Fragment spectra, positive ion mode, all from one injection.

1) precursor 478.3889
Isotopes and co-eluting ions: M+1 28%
{"msms": [[381.0438,3],[218.9005,3],[188.1475,3],[113.0594,3],[99.0439,4,"C5H7O2+"],[88.1119,100,"C5H14N+"],[76.0497,3],[59.0605,5],[59.0498,3]]}
Call: Ion formula probably C29H52NO4+. Observed at 5.3 min. Energy setting: 30.

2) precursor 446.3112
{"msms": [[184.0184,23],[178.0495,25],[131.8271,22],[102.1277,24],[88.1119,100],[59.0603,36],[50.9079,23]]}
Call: Low-mass fragments fit 102.1277 C6H16N+, 88.1119 C5H14N+, 59.0603 C2H7N2+. No formula scored well. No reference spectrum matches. The spectrum may be mixed. Observed at 5.3 min. Energy setting: 30.

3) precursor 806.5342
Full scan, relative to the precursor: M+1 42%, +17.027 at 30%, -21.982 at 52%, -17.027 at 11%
{"msms": [[806.5364,4,"C45H77NO9P+ precursor"],[185.0775,3],[184.0732,100,"C5H15NO4P+"],[86.0965,4,"C5H12N+"]]}
Call: Ion formula probably C45H77NO9P+. Observed at 5.3 min. Energy setting: 30.

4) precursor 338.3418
{"msms": [[338.3410,100,"C22H44NO+ precursor"],[256.2639,46,"C16H34NO+ (loss of C6H10)"],[159.8506,12],[141.0921,10],[77.9425,12]]}
Call: Ion formula probably C22H44NO+. The spectrum may be mixed. Observed at 5.3 min. Energy setting: 30.
Possible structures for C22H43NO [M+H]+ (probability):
N-cyclohexylhexadecanamide, CCCCCCCCCCCCCCCC(=O)NC1CCCCC1, p=0.17
none of these, p=0.83

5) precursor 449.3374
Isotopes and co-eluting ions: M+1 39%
{"msms": [[97.0648,15,"C6H9O+"],[88.1119,15,"C5H14N+"],[82.0772,10],[59.0634,14],[59.0603,100,"C2H7N2+"],[51.9338,10]]}
Call: Ion formula probably C26H45N2O4+. This scan alone may not settle the call. Observed at 5.3 min. Energy setting: 30.

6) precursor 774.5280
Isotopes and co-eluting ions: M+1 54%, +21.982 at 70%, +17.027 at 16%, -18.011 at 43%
{"msms": [[738.5045,2],[615.5004,5],[305.0182,2],[185.0769,6],[184.0732,100,"C5H15NO4P+"],[103.8480,2],[86.0971,2]]}
Call: A weak lead: PS 35:2, C41H76NO10P, [M+H]+. Observed at 5.3 min. Energy setting: 30.

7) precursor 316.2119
{"msms": [[316.2101,95,"C16H30NO5+ precursor"],[222.9290,57],[196.8444,52],[111.0444,100,"C6H7O2+"],[102.0914,64,"C5H12NO+"],[88.1116,67,"C5H14N+"]]}
Call: Ion formula probably C16H30NO5+. The spectrum may be mixed. Observed at 5.3 min. Energy setting: 30.

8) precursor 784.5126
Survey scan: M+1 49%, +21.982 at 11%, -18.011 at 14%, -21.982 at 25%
{"msms": [[462.2660,2],[185.0771,4],[184.0731,100,"C5H15NO4P+"],[86.0964,3]]}
Call: A weak lead: PC 34:5;O2, C42H74NO10P, [M+H]+. Observed at 5.2 min. Energy setting: 30.

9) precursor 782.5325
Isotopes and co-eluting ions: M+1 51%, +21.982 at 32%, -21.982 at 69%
{"msms": [[782.5215,3],[599.4662,3],[185.0773,2],[184.0732,100,"C5H15NO4P+"],[86.0964,3]]}
Call: Ion formula probably C43H77NO9P+. Observed at 5.2 min. Energy setting: 30.

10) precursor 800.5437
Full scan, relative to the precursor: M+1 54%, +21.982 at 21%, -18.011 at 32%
{"msms": [[185.0768,3],[184.0732,100,"C5H15NO4P+"],[124.9996,2],[86.0963,5,"C5H12N+"]]}
Call: Ion C43H79NO10P+, likely [M+H]+ of C43H78NO10P; structure open. Likely class: Glycerophospholipids. Observed at 5.3 min. Energy setting: 30.

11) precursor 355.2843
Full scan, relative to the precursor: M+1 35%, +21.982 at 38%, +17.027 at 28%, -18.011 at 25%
{"msms": [[176.9811,22],[131.0339,70,"C5H7O4+"],[113.0234,100,"C5H5O3+"],[88.1121,29],[57.0703,26,"C4H9+"]]}
Call: Ion C21H39O4+, likely [M+H]+ of C21H38O4; structure open. Likely class: Fatty Acyls. Observed at 5.3 min. Energy setting: 30.
Possible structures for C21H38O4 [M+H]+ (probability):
bis(2-ethylhexyl) 2-methylidenebutanedioate, C=C(CC(=O)OCC(CC)CCCC)C(=O)OCC(CC)CCCC, p=0.09
dioctyl 2-ethylidenepropanedioate, CC=C(C(=O)OCCCCCCCC)C(=O)OCCCCCCCC, p=0.07
dioctyl 2-methylidenebutanedioate, C=C(CC(=O)OCCCCCCCC)C(=O)OCCCCCCCC, p=0.05
dioctyl (Z)-2-methylbut-2-enedioate, CCCCCCCCOC(=O)C=C(C)C(=O)OCCCCCCCC, p=0.04
dioctyl cyclopropane-1,1-dicarboxylate, CCCCCCCCOC(=O)C1(C(=O)OCCCCCCCC)CC1, p=0.04
none of these, p=0.71

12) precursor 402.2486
{"msms": [[256.7301,43],[242.0214,34],[97.0654,45,"C6H9O+"],[88.1122,100,"C5H14N+"]]}
Call: Ion formula probably C20H36NO7+. Another ion of the same compound would help confirm this. The spectrum may be mixed. Observed at 5.3 min. Energy setting: 30.

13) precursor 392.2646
{"msms": [[168.0376,5],[167.0339,11,"C8H7O4+"],[150.0266,40],[149.0232,100,"C8H5O3+"],[88.1122,4],[72.0889,3],[71.0854,14,"C5H11+"],[57.0698,11,"C4H9+"]]}
Call: Ion formula probably C19H38NO7+. Another ion of the same compound would help confirm this. The spectrum may be mixed. Observed at 5.3 min. Energy setting: 30.

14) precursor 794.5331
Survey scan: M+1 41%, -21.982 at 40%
{"msms": [[653.4822,2],[184.0732,100,"C5H15NO4P+"],[86.0964,4]]}
Call: Probably PC 36:6;O, C44H76NO9P, as [M+H]+. Observed at 5.3 min. Energy setting: 30.

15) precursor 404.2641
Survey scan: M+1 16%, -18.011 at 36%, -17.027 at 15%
{"msms": [[123.0804,40,"C8H11O+"],[118.9986,30],[113.0597,32,"C6H9O2+"],[88.1120,100,"C5H14N+"]]}
Call: Ion formula probably C20H38NO7+. This scan alone may not settle the call. Observed at 5.3 min. Energy setting: 30.

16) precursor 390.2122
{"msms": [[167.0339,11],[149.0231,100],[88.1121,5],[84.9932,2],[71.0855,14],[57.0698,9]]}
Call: Low-mass fragments fit 71.0855 C5H11+, 57.0698 C4H9+. No formula scored well. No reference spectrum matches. The spectrum may be mixed. Observed at 5.3 min. Energy setting: 30.

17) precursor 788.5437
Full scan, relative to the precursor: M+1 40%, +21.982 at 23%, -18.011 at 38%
{"msms": [[185.0775,3],[184.0733,100,"C5H15NO4P+"],[124.9999,2],[86.0964,2]]}
Call: Probably PS 36:2, C42H78NO10P, as [M+H]+. Observed at 5.2 min. Energy setting: 30.

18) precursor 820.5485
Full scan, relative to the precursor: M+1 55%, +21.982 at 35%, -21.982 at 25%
{"msms": [[185.0768,2],[184.0732,100,"C5H15NO4P+"],[86.0963,4]]}
Call: Probably PC 38:7;O, C46H78NO9P, as [M+H]+. Observed at 5.2 min. Energy setting: 30.

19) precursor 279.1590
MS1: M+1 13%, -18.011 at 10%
{"msms": [[271.9231,3],[260.8183,3],[207.9388,3],[149.0231,100,"C8H5O3+"],[57.0697,5,"C4H9+"]]}
Call: Ion C16H23O4+, likely [M+H]+ of C16H22O4; structure open. Likely class: Benzene and substituted derivatives. Observed at 5.3 min. Energy setting: 30.
Possible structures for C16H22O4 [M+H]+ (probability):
Dibutyl phthalate, CCCCOC(=O)c1ccccc1C(=O)OCCCC, p=0.30
Diisobutyl phthalate, CC(C)COC(=O)c1ccccc1C(=O)OCC(C)C, p=0.19
Octyl hydrogen phthalate, CCCCCCCCOC(=O)c1ccccc1C(=O)O, p=0.04
2-(2-methylheptoxycarbonyl)benzoic acid, CCCCCC(C)COC(=O)c1ccccc1C(=O)O, p=0.03
none of these, p=0.44

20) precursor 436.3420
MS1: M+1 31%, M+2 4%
{"msms": [[167.0338,23,"C8H7O4+"],[149.0232,100,"C8H5O3+"],[113.1321,2],[99.0438,2],[71.0854,15,"C5H11+"],[57.0699,8,"C4H9+"]]}
Call: Ion C26H46NO4+, likely [M+NH4]+ of C26H42O4; structure open. Likely class: Benzene and substituted derivatives. Observed at 5.3 min. Energy setting: 30.
Possible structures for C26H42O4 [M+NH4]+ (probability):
Dinonyl phthalate, CCCCCCCCCOC(=O)c1ccccc1C(=O)OCCCCCCCCC, p=0.11
Octyl decyl phthalate, CCCCCCCCCCOC(=O)c1ccccc1C(=O)OCCCCCCCC, p=0.05
1-O-heptyl 2-O-undecyl benzene-1,2-dicarboxylate, CCCCCCCCCCCOC(=O)c1ccccc1C(=O)OCCCCCCC, p=0.04
bis(2-ethylheptyl) benzene-1,2-dicarboxylate, CCCCCC(CC)COC(=O)c1ccccc1C(=O)OCC(CC)CCCCC, p=0.03
none of these, p=0.77

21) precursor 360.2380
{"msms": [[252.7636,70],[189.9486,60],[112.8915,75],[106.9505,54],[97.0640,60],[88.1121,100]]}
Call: Ion formula probably C18H34NO6+. Much of the strong signal is not assigned to this ion. The spectrum may be mixed. Observed at 5.3 min. Energy setting: 30.

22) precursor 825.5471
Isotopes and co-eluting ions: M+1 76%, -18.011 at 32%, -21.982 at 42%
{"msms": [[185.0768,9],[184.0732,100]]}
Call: The ion is C45H79NO10P+. The selected precursor is its M+1 isotope peak. Observed at 5.3 min. Energy setting: 30.

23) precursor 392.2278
{"msms": [[168.0374,6],[167.0338,10,"C8H7O4+"],[150.0267,40],[149.0232,100,"C8H5O3+"],[88.1120,3],[72.0890,3],[71.0854,14,"C5H11+"],[57.0698,11,"C4H9+"]]}
Call: Ion formula probably C18H34NO8+. Another ion of the same compound would help confirm this. The spectrum may be mixed. Observed at 5.2 min. Energy setting: 30.

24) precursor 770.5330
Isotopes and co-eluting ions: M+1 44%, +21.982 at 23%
{"msms": [[770.5323,3,"C42H77NO9P+ precursor"],[668.1141,2],[185.0765,3],[184.0731,100,"C5H15NO4P+"],[86.0963,3]]}
Call: A weak lead: PC 34:4;O, C42H76NO9P, [M+H]+. Observed at 5.3 min. Energy setting: 30.

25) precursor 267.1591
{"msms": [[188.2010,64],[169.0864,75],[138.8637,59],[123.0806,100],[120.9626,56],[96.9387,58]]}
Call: Ion formula probably C15H23O4+. The spectrum may be mixed. Observed at 5.3 min. Energy setting: 30.

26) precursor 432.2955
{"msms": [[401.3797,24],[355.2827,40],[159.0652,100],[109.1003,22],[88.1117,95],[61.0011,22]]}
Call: Tentative formulas, best first: C22H42NO7+, score 0.71. If C22H42NO7+: fragment formulas: 355.2827 C21H39O4+, 159.0652 C7H11O4+, 109.1003 C8H13+. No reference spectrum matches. The spectrum may be mixed. Observed at 5.3 min. Energy setting: 30.

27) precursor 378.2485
{"msms": [[201.1028,35],[101.0598,33,"C5H9O2+"],[99.0439,100,"C5H7O2+"],[97.0645,50,"C6H9O+"],[57.0334,82,"C3H5O+"]]}
Call: Ion formula probably C18H36NO7+. This scan alone may not settle the call. The spectrum may be mixed. Observed at 5.3 min. Energy setting: 30.

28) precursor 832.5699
{"msms": [[773.4633,2],[186.0782,3],[185.0769,3],[184.0732,100,"C5H15NO4P+"],[124.9999,2]]}
Call: Ion formula probably C44H83NO11P+. The spectrum may be mixed. Observed at 5.2 min. Energy setting: 30.
Possible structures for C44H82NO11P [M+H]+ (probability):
p-isopgf2-pc, CCCCCCCCCCCCCCCC(=O)OCC(COP(=O)([O-])OCC[N+](C)(C)C)OC(=O)CCCC=CCC1C(O)CC(O)C1C=CC(O)CCCCC, p=0.10
CCCCCCCCCCCCCCCC(=O)OC(COC(=O)CCCCCCC1C(O)CC(=O)C1C=CC(O)CCCCC)COP(=O)([O-])OCC[N+](C)(C)C, p=0.03
none of these, p=0.87

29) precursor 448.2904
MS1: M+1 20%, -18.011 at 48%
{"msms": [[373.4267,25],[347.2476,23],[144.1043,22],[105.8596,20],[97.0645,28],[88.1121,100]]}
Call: Low-mass fragments fit 97.0645 C6H9O+, 88.1121 C5H14N+. Tentative formulas, best first: C22H42NO8+, score 0.45. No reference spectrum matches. Observed at 5.3 min. Energy setting: 30.

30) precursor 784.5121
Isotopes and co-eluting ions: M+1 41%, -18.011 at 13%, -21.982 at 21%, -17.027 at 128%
{"msms": [[616.8822,2],[462.2669,19],[337.2534,9],[319.2417,5,"C24H31+"],[208.0639,3],[185.0761,10],[184.0731,100,"C5H15NO4P+"],[126.0222,3],[125.0008,2],[86.0964,4]]}
Call: A weak lead: PC 34:5;O2, C42H74NO10P, [M+H]+. Observed at 5.3 min. Energy setting: 30.

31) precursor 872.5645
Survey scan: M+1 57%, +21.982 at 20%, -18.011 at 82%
{"msms": [[185.0759,4],[184.0732,100,"C5H15NO4P+"],[124.9994,2]]}
Call: Ion formula probably C46H83NO12P+. Observed at 5.2 min. Energy setting: 30.

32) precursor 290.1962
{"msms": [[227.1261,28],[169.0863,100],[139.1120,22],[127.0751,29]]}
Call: Ion formula probably C14H28NO5+. This scan alone may not settle the call. Much of the strong signal is not assigned to this ion. The spectrum may be mixed. Observed at 5.3 min. Energy setting: 30.

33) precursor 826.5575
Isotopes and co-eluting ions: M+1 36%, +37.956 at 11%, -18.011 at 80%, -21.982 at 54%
{"msms": [[186.0773,2],[185.0771,7],[184.0731,100,"C5H15NO4P+"]]}
Call: Ion formula probably C45H81NO10P+. Likely class: Glycerophospholipids. Observed at 5.3 min. Energy setting: 30.
Possible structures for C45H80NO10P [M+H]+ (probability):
CCCCCCCCCCCCCCCCC(=O)OCC(COP(=O)([O-])OCC[N+](C)(C)C)OC(=O)CCCC=CCC1C=CC(=O)C1C=CC(O)CCCCC, p=0.13
CCCCCCCCCCCCCCCCC(=O)OC(COC(=O)CCCC=CCC1C=CC(=O)C1C=CC(O)CCCCC)COP(=O)([O-])OCC[N+](C)(C)C, p=0.07
none of these, p=0.80

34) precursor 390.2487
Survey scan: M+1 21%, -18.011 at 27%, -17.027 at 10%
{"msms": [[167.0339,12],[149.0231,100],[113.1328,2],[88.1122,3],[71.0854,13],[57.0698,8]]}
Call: Low-mass fragments fit 71.0854 C5H11+, 57.0698 C4H9+. No formula scored well. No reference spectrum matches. Observed at 5.3 min. Energy setting: 30.

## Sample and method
Source: Caenorhabditis elegans
MS platform: Thermo Orbitrap ID-X Tribrid
Study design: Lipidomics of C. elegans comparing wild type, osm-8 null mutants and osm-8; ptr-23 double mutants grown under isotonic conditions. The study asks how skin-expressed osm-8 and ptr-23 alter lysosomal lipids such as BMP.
Medium: NGM plates with OP50, 51 mM NaCl
Material: whole worms (day 1 adults)
Time: day 1 adult
Genotype: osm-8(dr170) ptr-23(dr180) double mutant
Method: positive mode lipidomics, C18
Data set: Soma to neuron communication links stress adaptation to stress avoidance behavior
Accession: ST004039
